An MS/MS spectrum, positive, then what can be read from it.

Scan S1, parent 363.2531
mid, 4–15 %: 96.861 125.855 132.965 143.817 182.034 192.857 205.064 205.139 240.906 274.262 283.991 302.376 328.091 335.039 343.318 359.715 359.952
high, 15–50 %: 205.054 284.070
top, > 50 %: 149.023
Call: Tentatively Diheptyl phthalate, CCCCCCCOC(=O)c1ccccc1C(=O)OCCCCCCC or a related isomer (C22H34O4, [M+H]+). Likely class: Benzene and substituted derivatives. A better scan would help confirm this. Confidence 0.57. RT 34.1 min.

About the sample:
Species: Chlorella sorokiniana
Mass spectrometer: LTQ Orbitrap
Run details: material: culture; extract: ethyl acetate
Project: Thesis - Chapter 3: Extraction Solvent
